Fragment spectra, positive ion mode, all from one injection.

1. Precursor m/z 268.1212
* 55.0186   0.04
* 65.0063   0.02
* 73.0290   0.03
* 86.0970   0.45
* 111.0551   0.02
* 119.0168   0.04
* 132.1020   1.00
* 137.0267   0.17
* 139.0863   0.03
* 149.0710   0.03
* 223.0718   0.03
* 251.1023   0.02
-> Candidate ion formulas, none certain: C10H22NO5S+ (score 0.68, explains 78%); C12H19N3O2P+ (score 0.19, explains 82%). Top candidate: [M+H]+ of C10H21NO5S. Under C10H22NO5S+: assigned ions: 137.0267 C4H9O3S+, 132.1020 C6H14NO2+, 86.0970 C5H12N+, 55.0186 C3H3O+. RT = 452 s

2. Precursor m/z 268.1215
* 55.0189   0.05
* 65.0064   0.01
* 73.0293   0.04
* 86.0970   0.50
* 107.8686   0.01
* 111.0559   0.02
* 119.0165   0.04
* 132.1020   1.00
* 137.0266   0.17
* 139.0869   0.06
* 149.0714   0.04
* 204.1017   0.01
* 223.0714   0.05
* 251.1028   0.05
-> Candidate ion formulas, none certain: C10H22NO5S+ (score 0.49, explains 65%); C12H19N3O2P+ (score 0.10, explains 75%). Small ions: 86.0970 C5H12N+. Often a marker: 86.0970 (leucine or isoleucine immonium); isomers are possible. RT = 455 s

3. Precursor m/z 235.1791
* 58.0660   0.06 "C3H8N+ (C11H15NO lost)"
* 86.0970   1.00 "C5H12N+ (C9H11NO lost)"
* 217.1257   0.03
* 235.1804   0.47 "C14H23N2O+ (precursor)"
-> Ion C14H23N2O+, likely [M+H]+ of C14H22N2O; structure open. Estimated probability 0.72. RT = 457 s

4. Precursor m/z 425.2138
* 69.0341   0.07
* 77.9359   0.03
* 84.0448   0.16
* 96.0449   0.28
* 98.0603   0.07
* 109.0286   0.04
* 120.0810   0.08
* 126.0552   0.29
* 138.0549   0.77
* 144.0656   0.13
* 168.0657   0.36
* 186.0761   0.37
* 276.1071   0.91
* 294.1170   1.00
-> Small ions: 144.0656 C6H10NO3+, 120.0810 C8H10N+, 84.0448 C4H6NO+, 69.0341 C4H5O+. Often a marker: 84.0448 (glutamate or glutamine fragment); isomers are possible. RT = 459 s

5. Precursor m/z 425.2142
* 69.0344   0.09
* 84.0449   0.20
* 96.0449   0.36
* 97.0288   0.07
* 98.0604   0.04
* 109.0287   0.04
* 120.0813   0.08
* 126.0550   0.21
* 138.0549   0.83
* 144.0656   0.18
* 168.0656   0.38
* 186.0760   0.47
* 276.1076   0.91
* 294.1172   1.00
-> Small ions: 144.0656 C6H10NO3+, 120.0813 C8H10N+, 84.0449 C4H6NO+, 69.0344 C4H5O+. Often a marker: 84.0449 (glutamate or glutamine fragment); isomers are possible. The spectrum may be mixed. RT = 460 s

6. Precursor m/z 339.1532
* 55.0551   0.01
* 83.9399   0.01
* 83.9743   0.01
* 86.0970   0.54 "C5H12N+"
* 116.0495   0.02
* 132.1020   1.00 "C6H14NO2+"
* 134.0598   0.03
* 144.0444   0.02
* 144.1015   0.02
* 162.0549   0.28 "C9H8NO2+ (C7H15NO4 lost)"
* 190.0500   0.12 "C10H8NO3+ (C6H15NO3 lost)"
* 208.0603   0.40 "C10H10NO4+ (C6H13NO2 lost)"
* 300.3671   0.04
* 339.1508   0.05
-> Tentative composition C16H23N2O6+. Class: Carboxylic acids and derivatives. Estimated probability 0.66. RT = 462 s

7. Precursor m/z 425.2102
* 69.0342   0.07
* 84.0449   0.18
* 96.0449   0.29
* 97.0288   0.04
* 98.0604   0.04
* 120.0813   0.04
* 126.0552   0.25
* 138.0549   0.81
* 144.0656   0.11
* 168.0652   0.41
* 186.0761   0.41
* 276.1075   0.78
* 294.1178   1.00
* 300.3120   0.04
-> Candidate ion formulas, none certain: C21H33N2O5S+ (score 0.15, explains 93%). Small ions: 144.0656 C6H10NO3+, 96.0449 C5H6NO+, 84.0449 C4H6NO+, 69.0342 C4H5O+. Often a marker: 84.0449 (glutamate or glutamine fragment); isomers are possible. RT = 462 s

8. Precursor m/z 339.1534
* 55.0551   0.01
* 86.0970   0.58 "C5H12N+"
* 116.0497   0.03
* 132.1020   1.00 "C6H14NO2+"
* 134.0602   0.03
* 144.0443   0.03
* 144.1019   0.01
* 162.0549   0.29 "C9H8NO2+ (C7H15NO4 lost)"
* 190.0498   0.13 "C10H8NO3+ (C6H15NO3 lost)"
* 208.0604   0.44 "C10H10NO4+ (C6H13NO2 lost)"
* 339.1503   0.05
-> Tentative composition C16H23N2O6+. Class: Carboxylic acids and derivatives. Estimated probability 0.66. RT = 463 s

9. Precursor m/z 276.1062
* 69.0342   0.05 "C4H5O+"
* 81.0341   0.05 "C5H5O+ (C6H13NO6 lost)"
* 84.0450   0.14 "C4H6NO+ (C7H12O6 lost)"
* 96.0449   0.22 "C5H6NO+ (C6H12O6 lost)"
* 97.0289   0.04 "C5H5O2+ (C6H13NO5 lost)"
* 98.0604   0.07 "C5H8NO+ (C6H10O6 lost)"
* 109.0288   0.04
* 126.0551   0.31 "C6H8NO2+ (C5H10O5 lost)"
* 138.0550   1.00 "C7H8NO2+ (C4H10O5 lost)"
* 144.0656   0.22 "C6H10NO3+ (C5H8O4 lost)"
* 168.0655   0.36 "C8H10NO3+ (C3H8O4 lost)"
* 186.0761   0.30 "C8H12NO4+ (C3H6O3 lost)"
* 258.1332   0.07
* 276.1067   0.17 "C11H18NO7+ (precursor)"
-> [M+H-H2O]+ of C11H19NO8; probably N-Acetylmuramic Acid, CC(=O)NC1C(O)OC(CO)C(O)C1OC(C)C(=O)O or a near isomer. Class: Organooxygen compounds. Estimated probability 0.81. RT = 465 s.
Structure candidates, most likely first: N-Acetylmuramic Acid, CC(=O)NC1C(O)OC(CO)C(O)C1OC(C)C(=O)O as [M+H-H2O]+ (40%); CC(O)=NC1C2OCC(O2)C(O)C1OC(C)C(=O)O as [M+H]+ (13%); none of these (47%)

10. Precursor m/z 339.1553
* 69.0705   0.05 "C5H9+"
* 86.0970   0.58 "C5H12N+"
* 116.0498   0.02
* 132.1019   1.00 "C6H14NO2+"
* 134.0600   0.02
* 144.0445   0.02
* 162.0548   0.22 "C9H8NO2+ (C7H15NO4 lost)"
* 190.0497   0.11 "C10H8NO3+ (C6H15NO3 lost)"
* 208.0603   0.34 "C10H10NO4+ (C6H13NO2 lost)"
* 300.3694   0.01
-> Tentative composition C16H23N2O6+. Class: Carboxylic acids and derivatives. Estimated probability 0.66. RT = 470 s

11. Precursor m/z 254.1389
* 80.0500   0.09
* 92.0038   0.08
* 117.0705   0.18 "C9H9+ (C4H11NO4 lost)"
* 145.1015   0.08 "C11H13+ (C2H7NO4 lost)"
* 146.0714   0.08
* 162.0920   0.37 "C10H12NO+ (C3H8O3 lost)"
* 166.0870   0.09 "C9H12NO2+ (C4H8O2 lost)"
* 190.0868   0.19 "C11H12NO2+ (C2H8O2 lost)"
* 191.1067   0.39 "C12H15O2+ (CH5NO2 lost)"
* 208.0976   0.23 "C11H14NO3+ (C2H6O lost)"
* 219.1011   0.49 "C13H15O3+ (H2O + NH3 lost)"
* 226.1075   0.21 "C11H16NO4+ (C2H4 lost)"
* 236.0982   0.22
* 254.1393   1.00 "C13H20NO4+ (precursor)"
-> Tentative composition C13H20NO4+. A better scan would help confirm this. Estimated probability 0.84. The spectrum may be mixed. RT = 473 s

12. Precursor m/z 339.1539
* 69.0706   0.08 "C5H9+"
* 86.0970   0.59 "C5H12N+"
* 132.1021   1.00 "C6H14NO2+"
* 144.0441   0.01
* 162.0549   0.12 "C9H8NO2+ (C7H15NO4 lost)"
* 190.0498   0.04 "C10H8NO3+ (C6H15NO3 lost)"
* 208.0605   0.15 "C10H10NO4+ (C6H13NO2 lost)"
* 339.1541   0.02 "C16H23N2O6+ (precursor)"
-> Tentative composition C16H23N2O6+. Class: Carboxylic acids and derivatives. Estimated probability 0.66. RT = 476 s

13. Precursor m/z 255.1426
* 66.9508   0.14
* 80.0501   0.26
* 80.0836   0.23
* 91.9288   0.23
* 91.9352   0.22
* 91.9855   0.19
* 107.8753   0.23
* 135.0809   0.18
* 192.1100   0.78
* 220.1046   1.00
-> Tentative composition C13H20NO4+. What was isolated is the M+1 isotope of that ion. RT = 479 s

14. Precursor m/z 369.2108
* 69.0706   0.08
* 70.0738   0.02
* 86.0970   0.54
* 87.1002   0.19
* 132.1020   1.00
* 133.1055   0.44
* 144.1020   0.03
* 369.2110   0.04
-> Small ions: 86.0970 C5H12N+, 69.0706 C5H9+. Often a marker: 86.0970 (leucine or isoleucine immonium); isomers are possible. RT = 482 s

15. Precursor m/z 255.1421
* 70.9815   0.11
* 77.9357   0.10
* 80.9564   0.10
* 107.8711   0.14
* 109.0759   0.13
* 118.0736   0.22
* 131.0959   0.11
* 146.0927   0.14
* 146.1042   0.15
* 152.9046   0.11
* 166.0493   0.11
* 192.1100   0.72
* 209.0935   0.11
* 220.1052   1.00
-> Tentative composition C13H20NO4+. What was isolated is the M+1 isotope of that ion. The spectrum may be mixed. RT = 483 s

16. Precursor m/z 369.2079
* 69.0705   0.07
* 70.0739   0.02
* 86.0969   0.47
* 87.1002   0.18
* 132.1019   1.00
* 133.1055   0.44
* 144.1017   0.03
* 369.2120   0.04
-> Small ions: 86.0969 C5H12N+, 69.0705 C5H9+. Often a marker: 86.0969 (leucine or isoleucine immonium); isomers are possible. RT = 484 s

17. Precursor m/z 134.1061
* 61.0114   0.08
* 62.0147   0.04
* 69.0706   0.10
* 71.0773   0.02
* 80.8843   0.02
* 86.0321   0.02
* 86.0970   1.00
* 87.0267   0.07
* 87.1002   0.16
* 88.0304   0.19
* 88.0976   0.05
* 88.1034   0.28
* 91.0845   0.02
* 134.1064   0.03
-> Small ions: 86.0970 C5H12N+, 69.0706 C5H9+. Often a marker: 86.0970 (leucine or isoleucine immonium); isomers are possible. RT = 489 s

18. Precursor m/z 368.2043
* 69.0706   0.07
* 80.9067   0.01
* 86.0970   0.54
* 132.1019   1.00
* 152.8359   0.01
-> Candidate ion formulas, none certain: C19H30NO6+ (score 0.28, explains 90%). Small ions: 86.0970 C5H12N+, 69.0706 C5H9+. Often a marker: 86.0970 (leucine or isoleucine immonium); isomers are possible. RT = 497 s

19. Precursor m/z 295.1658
* 55.0551   0.09 "C4H7+"
* 59.0500   0.02 "C3H7O+"
* 80.0502   0.01 "C5H6N+"
* 83.0498   0.01 "C5H7O+"
* 95.0609   0.04 "C5H7N2+"
* 101.0602   0.02 "C5H9O2+ (C10H14N2O2 lost)"
* 107.0494   0.01 "C7H7O+ (C8H16N2O3 lost)"
* 107.0608   0.01 "C6H7N2+ (C9H16O4 lost)"
* 120.0811   0.01 "C8H10N+ (C7H13NO4 lost)"
* 121.0762   0.01 "C7H9N2+ (C8H14O4 lost)"
* 132.0681   0.01 "C8H8N2+•"
* 133.0761   0.04 "C8H9N2+ (C7H14O4 lost)"
* 195.1129   0.06 "C10H15N2O2+ (C5H8O2 lost)"
* 295.1649   1.00 "C15H23N2O4+ (precursor)"
-> Tentatively H-Tyr-Leu-OH, CC(C)CC(NC(=O)C(N)Cc1ccc(O)cc1)C(=O)O or a related isomer (C15H22N2O4, [M+H]+). The call may need more than this one scan. Estimated probability 0.63. RT = 531 s

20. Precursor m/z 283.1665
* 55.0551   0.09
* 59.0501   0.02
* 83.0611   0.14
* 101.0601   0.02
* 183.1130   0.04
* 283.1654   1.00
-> Candidate ion formulas, none certain: C14H23N2O4+ (score 0.28, explains 100%); C15H19N6+ (score 0.12, explains 59%). Small ions: 83.0611 C4H7N2+, 59.0501 C3H7O+, 55.0551 C4H7+. The spectrum may be mixed. RT = 540 s

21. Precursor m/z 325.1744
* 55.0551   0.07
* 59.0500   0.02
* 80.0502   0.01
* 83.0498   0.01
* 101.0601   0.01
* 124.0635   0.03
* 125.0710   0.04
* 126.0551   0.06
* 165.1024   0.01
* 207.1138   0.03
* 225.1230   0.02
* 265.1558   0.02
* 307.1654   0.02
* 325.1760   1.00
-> Candidate ion formulas, none certain: C16H25N2O5+ (score 0.81, explains 100%). Top candidate: [M+H]+ of C16H24N2O5. Under C16H25N2O5+: fragments: 307.1654 C16H23N2O4+, 265.1558 C14H21N2O3+, 225.1230 C11H17N2O3+, 207.1138 C11H15N2O2+, 165.1024 C9H13N2O+, 126.0551 C6H8NO2+, 125.0710 C6H9N2O+, 101.0601 C5H9O2+, 83.0498 C5H7O+, 80.0502 C5H6N+, 59.0500 C3H7O+, 55.0551 C4H7+. The spectrum may be mixed. RT = 545 s

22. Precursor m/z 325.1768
* 55.0551   0.06 "C4H7+"
* 59.0500   0.02 "C3H7O+"
* 82.0657   0.01 "C5H8N+"
* 83.0498   0.01 "C5H7O+"
* 101.0602   0.01 "C5H9O2+"
* 124.0634   0.02 "C6H8N2O+•"
* 125.0709   0.03 "C6H9N2O+"
* 126.0552   0.05 "C6H8NO2+ (C10H17NO3 lost)"
* 165.1024   0.01 "C9H13N2O+ (C7H12O4 lost)"
* 207.1135   0.03 "C11H15N2O2+ (C5H10O3 lost)"
* 225.1231   0.02 "C11H17N2O3+ (C5H8O2 lost)"
* 265.1554   0.01 "C14H21N2O3+ (C2H4O2 lost)"
* 307.1647   0.02 "C16H23N2O4+ (H2O lost)"
* 325.1760   1.00 "C16H25N2O5+ (precursor)"
-> Tentative composition C16H25N2O5+. The call may need more than this one scan. Estimated probability 0.71. RT = 547 s

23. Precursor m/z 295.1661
* 55.0551   0.09 "C4H7+"
* 59.0500   0.02 "C3H7O+"
* 83.0498   0.01 "C5H7O+"
* 95.0609   0.03 "C5H7N2+"
* 101.0602   0.03 "C5H9O2+ (C10H14N2O2 lost)"
* 107.0608   0.01 "C6H7N2+ (C9H16O4 lost)"
* 120.0811   0.01 "C8H10N+ (C7H13NO4 lost)"
* 121.0765   0.01 "C7H9N2+ (C8H14O4 lost)"
* 132.0683   0.01 "C8H8N2+•"
* 133.0759   0.04 "C8H9N2+ (C7H14O4 lost)"
* 166.0862   0.01 "C9H12NO2+ (C6H11NO2 lost)"
* 195.1130   0.06 "C10H15N2O2+ (C5H8O2 lost)"
* 277.1171   0.01
* 295.1651   1.00 "C15H23N2O4+ (precursor)"
-> The ion is C15H23N2O4+. A better scan would help confirm this. Estimated probability 0.93. RT = 547 s

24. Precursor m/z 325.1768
* 55.0551   0.07 "C4H7+"
* 59.0500   0.02 "C3H7O+"
* 82.0657   0.02 "C5H8N+"
* 83.0498   0.01 "C5H7O+"
* 101.0601   0.01 "C5H9O2+"
* 124.0633   0.02 "C6H8N2O+•"
* 125.0712   0.03 "C6H9N2O+"
* 126.0551   0.06 "C6H8NO2+ (C10H17NO3 lost)"
* 165.1023   0.01 "C9H13N2O+ (C7H12O4 lost)"
* 207.1130   0.04 "C11H15N2O2+ (C5H10O3 lost)"
* 225.1229   0.02 "C11H17N2O3+ (C5H8O2 lost)"
* 265.1543   0.01 "C14H21N2O3+ (C2H4O2 lost)"
* 307.1641   0.02 "C16H23N2O4+ (H2O lost)"
* 325.1760   1.00 "C16H25N2O5+ (precursor)"
-> Tentative composition C16H25N2O5+. The call may need more than this one scan. Estimated probability 0.71. RT = 547 s

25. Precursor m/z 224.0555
* 55.0550   0.01
* 79.0549   0.02
* 89.0393   0.03
* 91.0544   0.01
* 101.0603   0.01
* 106.0657   0.04
* 107.0495   0.02
* 116.0499   0.10 "C8H6N+ (C2H4O5 lost)"
* 124.0758   0.03
* 134.0603   0.07 "C8H8NO+ (C2H2O4 lost)"
* 144.0445   0.05 "C9H6NO+ (CH4O4 lost)"
* 162.0550   1.00 "C9H8NO2+ (CH2O3 lost)"
* 206.0446   0.02
* 206.1024   0.01
-> Ion C10H10NO5+, likely [M+H]+ of C10H9NO5; structure open. A better scan would help confirm this. Estimated probability 0.83. RT = 548 s.
Structure candidates for C10H9NO5 [M+H]+, most likely first: 2,3-dihydro-3,5-dihydroxy-2-oxo-3-indoleacetic acid, O=C(O)CC1(O)C(=O)Nc2ccc(O)cc21 (37%); none of these (63%)

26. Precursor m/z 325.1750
* 55.0551   0.10 "C4H7+"
* 59.0500   0.02 "C3H7O+"
* 80.0502   0.01 "C5H6N+"
* 82.0658   0.02 "C5H8N+"
* 83.0498   0.01 "C5H7O+"
* 101.0601   0.01 "C5H9O2+"
* 107.0609   0.02 "C6H7N2+"
* 124.0630   0.02 "C6H8N2O+•"
* 125.0716   0.02 "C6H9N2O+"
* 126.0551   0.04 "C6H8NO2+ (C10H17NO3 lost)"
* 207.1127   0.06 "C11H15N2O2+ (C5H10O3 lost)"
* 225.1234   0.02 "C11H17N2O3+ (C5H8O2 lost)"
* 307.1657   0.01 "C16H23N2O4+ (H2O lost)"
* 325.1759   1.00 "C16H25N2O5+ (precursor)"
-> Tentative composition C16H25N2O5+. The call may need more than this one scan. Estimated probability 0.72. RT = 550 s

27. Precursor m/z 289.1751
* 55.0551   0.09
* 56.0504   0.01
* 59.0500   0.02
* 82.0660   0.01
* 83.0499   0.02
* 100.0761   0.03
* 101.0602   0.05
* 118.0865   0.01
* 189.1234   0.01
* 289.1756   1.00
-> Candidate ion formulas, none certain: C13H25N2O5+ (score 0.82, explains 100%). Top candidate: [M+H]+ of C13H24N2O5. Under C13H25N2O5+: fragment formulas: 189.1234 C8H17N2O3+, 118.0865 C5H12NO2+, 101.0602 C5H9O2+, 100.0761 C5H10NO+, 83.0499 C5H7O+, 82.0660 C5H8N+, 59.0500 C3H7O+, 56.0504 C3H6N+, 55.0551 C4H7+. RT = 552 s

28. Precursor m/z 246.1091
* 55.0552   0.01 "C4H7+ (C5H9N3O5 lost)"
* 71.0612   0.03 "C3H7N2+ (C6H9NO5 lost)"
* 83.9100   0.01
* 84.0810   0.01 "C5H10N+ (C4H6N2O5 lost)"
* 87.0560   0.02 "C3H7N2O+ (C6H9NO4 lost)"
* 90.0556   0.06 "C3H8NO2+ (C6H8N2O3 lost)"
* 100.0764   0.02 "C5H10NO+ (C4H6N2O4 lost)"
* 127.0744   0.01
* 132.0769   0.09 "C4H10N3O2+ (C5H6O3 lost)"
* 140.0819   0.03 "C6H10N3O+ (C3H6O4 lost)"
* 152.0827   0.01 "C7H10N3O+ (C2H6O4 lost)"
* 186.0878   0.10 "C7H12N3O3+ (C2H4O2 lost)"
* 200.1275   0.03
* 246.1087   1.00 "C9H16N3O5+ (precursor)"
-> Tentative composition C9H16N3O5+. Estimated probability 0.54. The spectrum may be mixed. RT = 553 s.
Structure candidates for C9H15N3O5 [M+H]+, most likely first: CN(CC(=O)O)C(=N)NCCCC(=O)C(=O)O (in silico) (18%); none of these (82%)

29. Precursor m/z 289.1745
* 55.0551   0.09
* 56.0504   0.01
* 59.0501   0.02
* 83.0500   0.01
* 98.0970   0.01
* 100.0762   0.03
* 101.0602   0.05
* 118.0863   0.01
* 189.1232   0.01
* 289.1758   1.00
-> Candidate ion formulas, none certain: C13H25N2O5+ (score 0.56, explains 100%). Top candidate: [M+H]+ of C13H24N2O5. Under C13H25N2O5+: assigned ions: 189.1232 C8H17N2O3+, 118.0863 C5H12NO2+, 101.0602 C5H9O2+, 100.0762 C5H10NO+, 98.0970 C6H12N+, 83.0500 C5H7O+, 59.0501 C3H7O+, 56.0504 C3H6N+, 55.0551 C4H7+. RT = 553 s

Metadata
Species: Homo sapiens
Mass spectrometer: Thermo Q Exactive HF hybrid Orbitrap
Study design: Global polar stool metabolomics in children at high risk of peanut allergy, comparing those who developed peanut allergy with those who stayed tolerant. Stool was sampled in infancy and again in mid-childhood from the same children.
Clinical group: peanut allergic
Material: feces
This injection: allergic infant: Allergic 8 yrs; chromatography: HILIC; SeQuant ZIC-pHILIC (150 x 2.1 mm,5um)
Data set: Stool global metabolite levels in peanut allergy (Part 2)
